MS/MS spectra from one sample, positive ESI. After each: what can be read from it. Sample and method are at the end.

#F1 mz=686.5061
89.060,5 <C4H9O2+>
133.086,6
177.113,2
255.232,100 <C16H31O2+>
256.236,18
669.479,9 <C34H69O12+>
670.479,3
686.505,48 <precursor>
Result: Tentatively CCCCCCCCCCCCCC(=O)OCCOCCOCCOCCOCCOCCOCCOCCOCCOCCO or a related isomer (C34H68O12, [M+NH4]+). Likely class: Fatty Acyls. Estimated probability 0.62. Elutes at 372 s.
Structure candidates for C34H68O12 [M+NH4]+, most likely first: CCCCCCCCCCCCCC(=O)OCCOCCOCCOCCOCCOCCOCCOCCOCCOCCO (0.62); something else (0.38)

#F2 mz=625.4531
89.060,4
133.086,5
177.112,4
255.232,100 <C16H31O2+>
256.236,17
622.029,12
623.031,3
625.451,11 <precursor>
Result: [M+H]+ of C32H64O11; probably CCCCCCCCCCCCCC(=O)OCCOCCOCCOCCOCCOCCOCCOCCOCCO or a near isomer. Estimated probability 0.71. Elutes at 372 s.
Structure candidates for C32H64O11 [M+H]+, most likely first: CCCCCCCCCCCCCC(=O)OCCOCCOCCOCCOCCOCCOCCOCCOCCO (0.71); something else (0.29)

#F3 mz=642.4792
89.060,4
133.086,4
255.233,100 <C16H31O2+>
256.236,18
625.454,13 <C32H65O11+>
626.457,4
642.479,43 <precursor>
Result: [M+NH4]+ of C32H64O11; probably CCCCCCCCCCCCCC(=O)OCCOCCOCCOCCOCCOCCOCCOCCOCCO or a near isomer. Likely class: Fatty Acyls. Estimated probability 0.73. Elutes at 372 s.
Structure candidates for C32H64O11 [M+NH4]+, most likely first: CCCCCCCCCCCCCC(=O)OCCOCCOCCOCCOCCOCCOCCOCCOCCO (0.73); something else (0.27)

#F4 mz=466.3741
255.232,100 <C16H31O2+>
256.235,20
257.238,2
449.348,13 <C24H49O7+>
450.351,3
466.377,3 <precursor>
Result: Tentatively CCCCCCCCCCCCCC(=O)OCCOCCOCCOCCOCCO or a related isomer (C24H48O7, [M+NH4]+). Likely class: Fatty Acyls. Estimated probability 0.67. Elutes at 375 s.
Structure candidates for C24H48O7 [M+NH4]+, most likely first: CCCCCCCCCCCCCC(=O)OCCOCCOCCOCCOCCO (0.67); something else (0.33)

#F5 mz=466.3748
255.232,100 <C16H31O2+>
256.235,20
449.346,16 <C24H49O7+>
450.350,3
466.374,5 <precursor>
Result: Tentatively CCCCCCCCCCCCCC(=O)OCCOCCOCCOCCOCCO or a related isomer (C24H48O7, [M+NH4]+). Likely class: Fatty Acyls. Estimated probability 0.67. Elutes at 376 s.
Structure candidates for C24H48O7 [M+NH4]+, most likely first: CCCCCCCCCCCCCC(=O)OCCOCCOCCOCCOCCO (0.67); something else (0.33)

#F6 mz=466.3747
227.201,2
255.232,100 <C16H31O2+>
256.237,19
257.240,2
449.347,11 <C24H49O7+>
450.348,3
466.375,2 <precursor>
Result: Tentatively CCCCCCCCCCCCCC(=O)OCCOCCOCCOCCOCCO or a related isomer (C24H48O7, [M+NH4]+). Likely class: Fatty Acyls. Estimated probability 0.67. Elutes at 377 s.
Structure candidates for C24H48O7 [M+NH4]+, most likely first: CCCCCCCCCCCCCC(=O)OCCOCCOCCOCCOCCO (0.67); something else (0.33)

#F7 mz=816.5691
171.138,100 <C10H19O2+>
172.142,14
199.133,3
255.232,3
816.569,49 <precursor>
Result: Tentative composition C40H82NO15+. Estimated probability 0.54. Elutes at 378 s.
Structure candidates for C40H78O15 [M+NH4]+, most likely first: CCCCCCCC(=O)OCCOCCOCCOCCOCCOCCOCCOCCOCCOCCOCCOCCOC(=O)CCCCCCC (0.30); CCCCC(CC)C(=O)OCCOCCOCCOCCOCCOCCOCCOCCOCCOCCOCCOCCOC(=O)C(CC)CCCC (0.08); something else (0.62)

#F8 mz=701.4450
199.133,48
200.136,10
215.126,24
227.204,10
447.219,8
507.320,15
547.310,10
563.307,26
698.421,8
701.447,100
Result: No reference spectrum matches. No confident formula. Elutes at 379 s.

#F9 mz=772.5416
171.138,100 <C10H19O2+ from *CCOC(=O)CCCCCCC>
172.142,11
215.163,4 <C12H23O3+ from *CCOCCOC(=O)CCCCCCC>
772.542,74 <precursor>
Result: Likely CCCCCCCC(=O)OCCOCCOCCOCCOCCOCCOCCOCCOCCOCCOCCOC(=O)CCCCCCC (C38H74O14, [M+NH4]+). Likely class: Glycerolipids. Estimated probability 0.72. Elutes at 380 s.
Structure candidates for C38H74O14 [M+NH4]+, most likely first: CCCCCCCC(=O)OCCOCCOCCOCCOCCOCCOCCOCCOCCOCCOCCOC(=O)CCCCCCC (0.72); CCCCCCCC(=O)OCCOCCOCCOCCOCCOCCOCCOCCOCCOCCOCCOC(=O)C(CC)CCCC (0.06); CCCCC(CC)C(=O)OCCOCCOCCOCCOCCOCCOCCOCCOCCOCCOCCOC(=O)C(CC)CCCC (0.04); something else (0.18)

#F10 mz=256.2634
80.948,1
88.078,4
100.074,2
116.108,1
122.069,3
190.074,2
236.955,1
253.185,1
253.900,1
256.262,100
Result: Tentative composition C16H34NO+. Elutes at 380 s.

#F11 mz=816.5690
89.059,3
133.084,4
143.108,6
157.119,3
171.138,100 <C10H19O2+>
172.143,14
199.170,7 <C12H23O2+>
200.172,4
215.161,3
816.564,46 <precursor>
Result: Tentative composition C40H82NO15+. The call may need more than this one scan. Estimated probability 0.54. Elutes at 380 s.
Structure candidates for C40H78O15 [M+NH4]+, most likely first: CCCCCCCCCCCCCCCC(=O)OCCOCCOCCOCCOCCOCCOCCOCCOCCOCCOCCOCC(=O)O (0.22); something else (0.78)

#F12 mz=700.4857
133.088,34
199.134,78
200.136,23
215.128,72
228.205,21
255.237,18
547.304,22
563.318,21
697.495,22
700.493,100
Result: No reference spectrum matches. No confident formula. Elutes at 380 s.

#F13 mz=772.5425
171.138,100 <C10H19O2+ from *CCOC(=O)CCCCCCC>
172.141,10
199.169,3
772.542,72 <precursor>
Result: Likely CCCCCCCC(=O)OCCOCCOCCOCCOCCOCCOCCOCCOCCOCCOCCOC(=O)CCCCCCC (C38H74O14, [M+NH4]+). Likely class: Glycerolipids. Estimated probability 0.72. Elutes at 380 s.
Structure candidates for C38H74O14 [M+NH4]+, most likely first: CCCCCCCC(=O)OCCOCCOCCOCCOCCOCCOCCOCCOCCOCCOCCOC(=O)CCCCCCC (0.72); CCCCCCCC(=O)OCCOCCOCCOCCOCCOCCOCCOCCOCCOCCOCCOC(=O)C(CC)CCCC (0.06); CCCCC(CC)C(=O)OCCOCCOCCOCCOCCOCCOCCOCCOCCOCCOCCOC(=O)C(CC)CCCC (0.04); something else (0.18)

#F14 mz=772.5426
143.108,6
171.138,100 <C10H19O2+ from *CCOC(=O)CCCCCCC>
172.142,13
177.114,2
199.169,4 <C12H23O2+>
215.166,3
772.542,96 <precursor>
Result: Likely CCCCCCCC(=O)OCCOCCOCCOCCOCCOCCOCCOCCOCCOCCOCCOC(=O)CCCCCCC (C38H74O14, [M+NH4]+). Likely class: Glycerolipids. Estimated probability 0.72. Elutes at 381 s.
Structure candidates for C38H74O14 [M+NH4]+, most likely first: CCCCCCCC(=O)OCCOCCOCCOCCOCCOCCOCCOCCOCCOCCOCCOC(=O)CCCCCCC (0.72); CCCCCCCC(=O)OCCOCCOCCOCCOCCOCCOCCOCCOCCOCCOCCOC(=O)C(CC)CCCC (0.06); CCCCC(CC)C(=O)OCCOCCOCCOCCOCCOCCOCCOCCOCCOCCOCCOC(=O)C(CC)CCCC (0.04); something else (0.18)

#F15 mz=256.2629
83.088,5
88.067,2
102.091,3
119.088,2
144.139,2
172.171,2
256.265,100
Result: Likely formula C16H33NO ([M+H]+, ion C16H34NO+). Elutes at 382 s.

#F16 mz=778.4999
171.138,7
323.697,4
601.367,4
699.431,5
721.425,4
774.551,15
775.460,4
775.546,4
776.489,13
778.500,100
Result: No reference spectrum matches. No confident formula. By mass alone: 171.138 C10H19O2+. Elutes at 382 s.

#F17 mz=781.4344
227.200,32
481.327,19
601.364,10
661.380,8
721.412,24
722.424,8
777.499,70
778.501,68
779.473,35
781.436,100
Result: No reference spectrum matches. No confident formula. Losses from the precursor: C2H4O2 to 721.412. Elutes at 383 s.

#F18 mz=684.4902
89.061,3
133.085,3
171.139,100 <C10H19O2+>
172.143,10
177.108,2
255.232,3
684.489,49
Result: Tentatively CCCCCCCC(=O)OCCOCCOCCOCCOCCOCCOCCOCCOCCOC(=O)CCCCCCC or a related isomer (C34H66O12, [M+NH4]+). A better scan would help confirm this. Estimated probability 0.52. Elutes at 384 s.
Structure candidates for C34H66O12 [M+NH4]+, most likely first: CCCCCCCC(=O)OCCOCCOCCOCCOCCOCCOCCOCCOCCOC(=O)CCCCCCC (0.39); CCCCCCCCCC(=O)OCCOCCOCCOCCOCCOCCOCCOCCOCCOC(=O)CCCCC (0.32); CCCCCCCC(=O)OCCOCCOCCOCCOCCOCCOCCOCCOCCOC(=O)C(CC)CCCC (0.03); something else (0.26)

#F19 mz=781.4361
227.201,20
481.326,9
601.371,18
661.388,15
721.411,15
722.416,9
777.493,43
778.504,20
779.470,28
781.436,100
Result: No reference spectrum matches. No confident formula. Losses from the precursor: C2H4O2 to 721.411, C6H12O6 to 601.371. Elutes at 384 s.

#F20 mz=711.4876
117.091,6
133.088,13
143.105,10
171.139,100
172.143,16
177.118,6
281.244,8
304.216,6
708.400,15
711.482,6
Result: Tentative composition C36H71O13+. This ion alone may not settle the call. Elutes at 384 s.

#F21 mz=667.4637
89.059,11 <C4H9O2+>
117.092,8
133.087,18
171.138,100 <C10H19O2+>
172.141,11
177.112,12
221.139,13 <C10H21O5+>
665.395,19
665.664,8
665.911,9
Result: Tentative composition C34H67O12+. Estimated probability 0.63. Elutes at 384 s.

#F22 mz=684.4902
133.086,3
171.138,100 <C10H19O2+>
172.140,10
684.490,76 <precursor>
Result: Likely formula C34H66O12 ([M+NH4]+, ion C34H70NO12+). Estimated probability 0.82. Elutes at 385 s.
Structure candidates for C34H66O12 [M+NH4]+, most likely first: CCCCCCCC(=O)OCCOCCOCCOCCOCCOCCOCCOCCOCCOC(=O)CCCCCCC (0.46); CCCCC(CC)C(=O)OCCOCCOCCOCCOCCOCCOCCOCCOCCOC(=O)C(CC)CCCC (0.09); CCCCCCCC(=O)OCCOCCOCCOCCOCCOCCOCCOCCOCCOC(=O)C(CC)CCCC (0.04); something else (0.41)

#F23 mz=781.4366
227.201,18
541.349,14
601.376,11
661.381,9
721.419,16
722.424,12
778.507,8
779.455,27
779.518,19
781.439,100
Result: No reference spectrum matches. No confident formula. Losses from the precursor: C6H12O6 to 601.376. Elutes at 385 s.

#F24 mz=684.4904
89.059,2
127.114,2
171.139,100 <C10H19O2+>
172.142,10
199.167,2
684.491,72 <precursor>
Result: Likely formula C34H66O12 ([M+NH4]+, ion C34H70NO12+). Estimated probability 0.82. Elutes at 386 s.
Structure candidates for C34H66O12 [M+NH4]+, most likely first: CCCCCCCC(=O)OCCOCCOCCOCCOCCOCCOCCOCCOCCOC(=O)CCCCCCC (0.46); CCCCC(CC)C(=O)OCCOCCOCCOCCOCCOCCOCCOCCOCCOC(=O)C(CC)CCCC (0.09); CCCCCCCC(=O)OCCOCCOCCOCCOCCOCCOCCOCCOCCOC(=O)C(CC)CCCC (0.04); something else (0.41)

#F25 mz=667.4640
89.060,6 <C4H9O2+>
133.086,5
171.138,100 <C10H19O2+>
172.142,19
177.115,5
199.167,7
221.134,4
309.172,3
605.360,3
665.410,8
Result: Tentative composition C34H67O12+. Likely class: Fatty Acyls. Estimated probability 0.60. Elutes at 386 s.

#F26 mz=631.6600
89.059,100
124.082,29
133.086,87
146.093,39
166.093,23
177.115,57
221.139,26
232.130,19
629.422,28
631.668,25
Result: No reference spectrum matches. No confident formula. By mass alone: 89.059 C4H9O2+. Commonly read as 89.059 (polyethylene glycol unit), though other structures fit. Elutes at 386 s.

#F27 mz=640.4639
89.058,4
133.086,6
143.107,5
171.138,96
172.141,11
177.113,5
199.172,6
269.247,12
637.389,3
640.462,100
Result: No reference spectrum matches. No confident formula. By mass alone: 171.138 C10H19O2+, 143.107 C8H15O2+. Elutes at 389 s.

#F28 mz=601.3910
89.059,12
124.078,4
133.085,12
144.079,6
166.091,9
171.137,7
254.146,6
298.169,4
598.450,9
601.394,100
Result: Composition C30H58NaO10+; not identified further. This ion alone may not settle the call. Elutes at 390 s.

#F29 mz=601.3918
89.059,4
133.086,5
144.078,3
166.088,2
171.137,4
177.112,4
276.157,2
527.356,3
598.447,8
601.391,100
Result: Composition C30H58NaO10+; not identified further. This ion alone may not settle the call. Elutes at 390 s.

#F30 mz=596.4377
89.059,9 <C4H9O2+>
117.091,3
133.086,8
171.138,100 <C10H19O2+>
172.141,11
177.113,5
188.104,3
269.246,5 <C17H33O2+>
270.257,3
596.438,51 <precursor>
Result: Likely formula C30H58O10 ([M+NH4]+, ion C30H62NO10+). Estimated probability 0.90. Elutes at 390 s.
Structure candidates for C30H58O10 [M+NH4]+, most likely first: CCCCCCCC(=O)OCCOCCOCCOCCOCCOCCOCCOC(=O)CCCCCCC (0.52); CCCCCCCCCC(=O)OCCOCCOCCOCCOCCOCCOCCOC(=O)CCCCC (0.22); CCCCCCCC(=O)OCCOCCOCCOCCOCCOCCOCCOC(=O)C(CC)CCCC (0.04); something else (0.22)

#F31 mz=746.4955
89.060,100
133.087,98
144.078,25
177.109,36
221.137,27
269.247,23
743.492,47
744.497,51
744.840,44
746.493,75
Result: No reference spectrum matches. No confident formula. By mass alone: 89.060 C4H9O2+. Commonly read as 89.060 (polyethylene glycol unit), though other structures fit. Elutes at 391 s.

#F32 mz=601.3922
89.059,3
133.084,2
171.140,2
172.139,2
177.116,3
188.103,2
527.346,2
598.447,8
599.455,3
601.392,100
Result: Composition C30H58NaO10+; not identified further. This ion alone may not settle the call. Elutes at 391 s.

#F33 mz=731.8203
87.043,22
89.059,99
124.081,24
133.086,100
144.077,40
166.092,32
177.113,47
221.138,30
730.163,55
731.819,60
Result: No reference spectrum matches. No confident formula. By mass alone: 89.059 C4H9O2+, 87.043 C4H7O2+. Commonly read as 89.059 (polyethylene glycol unit), though other structures fit. Elutes at 391 s.

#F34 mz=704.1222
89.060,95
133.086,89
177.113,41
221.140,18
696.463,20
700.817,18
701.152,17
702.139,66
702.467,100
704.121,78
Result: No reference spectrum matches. No confident formula. By mass alone: 89.060 C4H9O2+. Commonly read as 89.060 (polyethylene glycol unit), though other structures fit. Elutes at 393 s.

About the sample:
Source: Homo sapiens
Mass spectrometer: maXis
Study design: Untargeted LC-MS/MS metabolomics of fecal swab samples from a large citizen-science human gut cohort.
Clinical group: unhealthy (not otherwise specified)
Material: feces
Extract: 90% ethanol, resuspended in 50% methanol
Project: AmericanGut3K dataset
Keywords: Fecal
Accession: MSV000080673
